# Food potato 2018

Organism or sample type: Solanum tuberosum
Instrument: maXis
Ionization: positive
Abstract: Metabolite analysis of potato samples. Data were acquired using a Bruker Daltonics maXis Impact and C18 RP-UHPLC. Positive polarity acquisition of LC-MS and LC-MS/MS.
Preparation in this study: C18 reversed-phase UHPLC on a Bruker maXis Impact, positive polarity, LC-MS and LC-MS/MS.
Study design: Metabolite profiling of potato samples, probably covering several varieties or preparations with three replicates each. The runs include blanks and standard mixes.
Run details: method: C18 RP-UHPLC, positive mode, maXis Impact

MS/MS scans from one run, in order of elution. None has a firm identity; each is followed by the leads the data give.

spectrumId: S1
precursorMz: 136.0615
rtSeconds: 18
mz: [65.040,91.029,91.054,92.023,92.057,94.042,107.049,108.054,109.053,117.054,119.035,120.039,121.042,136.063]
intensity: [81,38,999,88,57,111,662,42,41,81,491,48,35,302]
Ion formula C5H6N5+; adduct and structure open.

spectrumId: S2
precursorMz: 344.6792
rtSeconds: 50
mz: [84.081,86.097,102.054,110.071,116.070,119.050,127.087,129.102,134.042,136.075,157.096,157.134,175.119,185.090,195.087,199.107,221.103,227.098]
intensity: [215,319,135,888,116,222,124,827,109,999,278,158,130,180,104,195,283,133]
Small ions: 127.087 C6H11N2O+, 116.070 C5H10NO2+, 102.054 C4H8NO2+, 86.097 C5H12N+, 84.081 C5H10N+. Often a marker: 86.097 (leucine or isoleucine immonium), 84.081 (lysine or pipecolate immonium); isomers are possible.

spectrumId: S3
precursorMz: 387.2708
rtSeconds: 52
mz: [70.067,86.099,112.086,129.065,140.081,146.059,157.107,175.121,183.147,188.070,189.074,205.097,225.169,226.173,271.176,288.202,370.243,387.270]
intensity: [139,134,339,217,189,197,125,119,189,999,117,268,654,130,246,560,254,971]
Candidate ion formulas, none certain: C20H36N4NaO2+ 0.18. Neutral losses: NH3 to 370.243. Small ions: 70.067 C4H8N+.

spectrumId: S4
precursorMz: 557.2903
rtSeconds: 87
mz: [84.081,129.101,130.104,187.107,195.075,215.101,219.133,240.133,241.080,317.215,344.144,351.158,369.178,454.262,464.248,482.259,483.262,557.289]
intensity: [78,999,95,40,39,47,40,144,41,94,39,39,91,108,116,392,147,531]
Neutral losses: C2H5NO2 to 482.259. Small ions: 84.081 C5H10N+.

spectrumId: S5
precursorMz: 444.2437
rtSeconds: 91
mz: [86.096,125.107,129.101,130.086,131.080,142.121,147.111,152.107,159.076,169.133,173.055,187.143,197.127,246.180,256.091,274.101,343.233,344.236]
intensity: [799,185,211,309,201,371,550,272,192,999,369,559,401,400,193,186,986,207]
Small ions: 86.096 C5H12N+. Often a marker: 86.096 (leucine or isoleucine immonium); isomers are possible.

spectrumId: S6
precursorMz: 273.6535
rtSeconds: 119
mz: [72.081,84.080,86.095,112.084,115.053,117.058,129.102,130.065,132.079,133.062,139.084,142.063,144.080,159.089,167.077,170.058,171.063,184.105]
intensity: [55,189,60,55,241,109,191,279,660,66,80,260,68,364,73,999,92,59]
Small ions: 72.081 C4H10N+.

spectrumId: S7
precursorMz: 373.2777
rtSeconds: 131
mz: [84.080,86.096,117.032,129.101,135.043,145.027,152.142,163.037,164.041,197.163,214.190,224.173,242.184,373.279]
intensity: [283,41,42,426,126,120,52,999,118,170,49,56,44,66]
assignment: ["C5H10N+","C5H12N+","C8H5O+",null,"C8H7O2+","C9H5O2+","C10H18N+",null,null,"C11H21N2O+ (loss of C7H16N2O3)","C11H24N3O+ (loss of C7H13NO3)","C12H22N3O+ (loss of C6H15NO3)","C12H24N3O2+ (loss of C6H13NO2)","C18H37N4O4+ precursor"]
Ion C18H37N4O4+, likely [M+H]+ of C18H36N4O4; structure open. Confidence 0.97.

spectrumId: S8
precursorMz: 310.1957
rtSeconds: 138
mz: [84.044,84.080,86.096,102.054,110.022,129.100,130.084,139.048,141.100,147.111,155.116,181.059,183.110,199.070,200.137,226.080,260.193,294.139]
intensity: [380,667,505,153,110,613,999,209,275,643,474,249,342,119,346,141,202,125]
Small ions: 102.054 C4H8NO2+, 86.096 C5H12N+, 84.080 C5H10N+. Often a marker: 86.096 (leucine or isoleucine immonium), 84.080 (lysine or pipecolate immonium); isomers are possible.

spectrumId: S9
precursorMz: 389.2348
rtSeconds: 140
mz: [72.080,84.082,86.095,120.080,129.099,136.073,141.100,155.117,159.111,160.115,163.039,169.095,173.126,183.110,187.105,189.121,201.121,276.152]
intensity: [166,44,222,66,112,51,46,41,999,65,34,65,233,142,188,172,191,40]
assignment: ["C4H10N+","C5H10N+","C5H12N+",null,null,null,"C7H13N2O+","C8H15N2O+","C7H15N2O2+",null,null,"C8H13N2O2+","C8H17N2O2+",null,"C8H15N2O3+","C8H17N2O3+","C9H17N2O3+ (loss of C8H16N2O3)",null]
Ion C17H33N4O6+, likely [M+H]+ of C17H32N4O6; structure open. Confidence 0.81.
Possible structures for C17H32N4O6 [M+H]+ (probability): CCC(C)C(NC(=O)C(N)CO)C(=O)NC(C(=O)NC(C)C(=O)O)C(C)C 10%; CC(C)CC(N)C(=O)NC(CO)C(=O)NC(C(=O)NC(C)C(=O)O)C(C)C (in silico) 5%; CCC(C)C(N)C(=O)NC(CO)C(=O)NC(C(=O)NC(C)C(=O)O)C(C)C (in silico) 3%; other 82%

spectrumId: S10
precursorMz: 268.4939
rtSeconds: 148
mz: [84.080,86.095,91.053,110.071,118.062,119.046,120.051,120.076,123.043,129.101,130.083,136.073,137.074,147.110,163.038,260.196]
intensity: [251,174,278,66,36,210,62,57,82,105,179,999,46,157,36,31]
Not annotated.

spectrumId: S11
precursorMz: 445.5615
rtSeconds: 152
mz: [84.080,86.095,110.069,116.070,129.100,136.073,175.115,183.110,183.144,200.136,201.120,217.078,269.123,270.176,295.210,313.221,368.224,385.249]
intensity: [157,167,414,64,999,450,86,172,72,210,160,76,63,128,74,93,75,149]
Small ions: 116.070 C5H10NO2+, 86.095 C5H12N+, 84.080 C5H10N+. Often a marker: 86.095 (leucine or isoleucine immonium), 84.080 (lysine or pipecolate immonium); isomers are possible.

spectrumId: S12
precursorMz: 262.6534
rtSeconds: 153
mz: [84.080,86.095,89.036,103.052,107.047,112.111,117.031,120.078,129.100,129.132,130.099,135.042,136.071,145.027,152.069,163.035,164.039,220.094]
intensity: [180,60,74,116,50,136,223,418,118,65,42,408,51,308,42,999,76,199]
Not annotated.

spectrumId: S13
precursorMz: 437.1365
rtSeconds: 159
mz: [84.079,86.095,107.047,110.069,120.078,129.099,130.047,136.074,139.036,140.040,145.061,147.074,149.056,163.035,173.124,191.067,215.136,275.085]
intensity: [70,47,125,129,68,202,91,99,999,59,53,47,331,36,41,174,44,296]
Tentative composition C21H25O10+. This scan alone may not settle the call. Much of the strong signal is not assigned to this ion.

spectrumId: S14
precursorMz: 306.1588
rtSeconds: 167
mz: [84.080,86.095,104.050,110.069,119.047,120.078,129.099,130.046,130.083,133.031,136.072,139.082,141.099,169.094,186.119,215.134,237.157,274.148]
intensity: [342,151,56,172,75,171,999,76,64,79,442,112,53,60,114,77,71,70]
Small ions: 86.095 C5H12N+, 84.080 C5H10N+. Often a marker: 86.095 (leucine or isoleucine immonium), 84.080 (lysine or pipecolate immonium); isomers are possible.

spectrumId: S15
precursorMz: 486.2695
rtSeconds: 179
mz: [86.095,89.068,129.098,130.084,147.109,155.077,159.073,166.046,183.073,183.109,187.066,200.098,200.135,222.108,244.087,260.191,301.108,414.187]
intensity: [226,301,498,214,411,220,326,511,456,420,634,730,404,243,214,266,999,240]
Small ions: 86.095 C5H12N+. Often a marker: 86.095 (leucine or isoleucine immonium); isomers are possible.

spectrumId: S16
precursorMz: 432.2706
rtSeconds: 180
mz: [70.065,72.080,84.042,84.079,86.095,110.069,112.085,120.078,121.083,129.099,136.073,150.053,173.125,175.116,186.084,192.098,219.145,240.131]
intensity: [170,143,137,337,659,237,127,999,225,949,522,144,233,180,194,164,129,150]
Small ions: 86.095 C5H12N+, 84.079 C5H10N+, 72.080 C4H10N+, 70.065 C4H8N+. Often a marker: 86.095 (leucine or isoleucine immonium), 84.079 (lysine or pipecolate immonium), 70.065 (proline immonium); isomers are possible.

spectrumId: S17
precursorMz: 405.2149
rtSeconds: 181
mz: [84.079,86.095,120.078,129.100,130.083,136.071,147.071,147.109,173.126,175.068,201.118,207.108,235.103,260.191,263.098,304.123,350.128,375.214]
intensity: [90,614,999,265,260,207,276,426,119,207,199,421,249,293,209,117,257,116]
Small ions: 86.095 C5H12N+, 84.079 C5H10N+. Often a marker: 86.095 (leucine or isoleucine immonium); isomers are possible.

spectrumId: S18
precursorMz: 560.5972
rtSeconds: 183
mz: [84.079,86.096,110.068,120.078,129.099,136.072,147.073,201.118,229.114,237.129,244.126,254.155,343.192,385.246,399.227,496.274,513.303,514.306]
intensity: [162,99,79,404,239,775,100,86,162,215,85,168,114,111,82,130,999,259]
Small ions: 86.096 C5H12N+, 84.079 C5H10N+. Often a marker: 84.079 (lysine or pipecolate immonium); isomers are possible.

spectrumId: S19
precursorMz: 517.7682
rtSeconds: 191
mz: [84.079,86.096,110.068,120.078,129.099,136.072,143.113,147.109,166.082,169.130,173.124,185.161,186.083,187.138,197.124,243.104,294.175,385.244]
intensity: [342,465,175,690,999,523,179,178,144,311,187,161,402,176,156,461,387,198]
Small ions: 86.096 C5H12N+, 84.079 C5H10N+. Often a marker: 86.096 (leucine or isoleucine immonium), 84.079 (lysine or pipecolate immonium); isomers are possible.

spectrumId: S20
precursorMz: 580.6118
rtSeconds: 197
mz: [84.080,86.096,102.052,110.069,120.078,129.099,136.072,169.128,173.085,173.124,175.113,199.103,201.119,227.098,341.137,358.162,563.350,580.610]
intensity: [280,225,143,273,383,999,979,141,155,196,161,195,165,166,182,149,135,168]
Small ions: 86.096 C5H12N+, 84.080 C5H10N+. Often a marker: 86.096 (leucine or isoleucine immonium), 84.080 (lysine or pipecolate immonium); isomers are possible.

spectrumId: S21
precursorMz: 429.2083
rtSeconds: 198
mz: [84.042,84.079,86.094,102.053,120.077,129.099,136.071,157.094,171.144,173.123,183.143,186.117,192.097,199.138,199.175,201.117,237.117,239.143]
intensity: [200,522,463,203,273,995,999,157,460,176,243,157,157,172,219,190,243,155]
Small ions: 102.053 C4H8NO2+, 86.094 C5H12N+, 84.079 C5H10N+. Often a marker: 86.094 (leucine or isoleucine immonium), 84.079 (lysine or pipecolate immonium); isomers are possible.

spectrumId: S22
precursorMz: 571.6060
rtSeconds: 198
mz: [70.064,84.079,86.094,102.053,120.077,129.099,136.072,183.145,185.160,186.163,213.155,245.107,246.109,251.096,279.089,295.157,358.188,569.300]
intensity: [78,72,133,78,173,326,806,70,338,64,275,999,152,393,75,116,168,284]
Small ions: 102.053 C4H8NO2+, 84.079 C5H10N+, 70.064 C4H8N+.

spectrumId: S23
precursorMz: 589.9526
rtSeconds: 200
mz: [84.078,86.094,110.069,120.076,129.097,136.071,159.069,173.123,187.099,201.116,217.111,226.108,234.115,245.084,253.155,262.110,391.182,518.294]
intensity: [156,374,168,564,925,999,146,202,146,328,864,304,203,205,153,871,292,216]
Small ions: 86.094 C5H12N+. Often a marker: 86.094 (leucine or isoleucine immonium); isomers are possible.

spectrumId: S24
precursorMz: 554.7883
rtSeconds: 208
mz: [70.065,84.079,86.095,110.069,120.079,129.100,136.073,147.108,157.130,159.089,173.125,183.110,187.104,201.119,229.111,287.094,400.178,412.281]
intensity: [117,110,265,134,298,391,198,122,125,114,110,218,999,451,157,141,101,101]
Small ions: 86.095 C5H12N+, 84.079 C5H10N+, 70.065 C4H8N+. Often a marker: 86.095 (leucine or isoleucine immonium); isomers are possible.

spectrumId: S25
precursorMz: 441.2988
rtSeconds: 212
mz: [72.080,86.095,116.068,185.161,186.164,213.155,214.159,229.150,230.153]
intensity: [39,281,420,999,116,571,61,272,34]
Small ions: 116.068 C5H10NO2+, 86.095 C5H12N+. Often a marker: 86.095 (leucine or isoleucine immonium); isomers are possible.
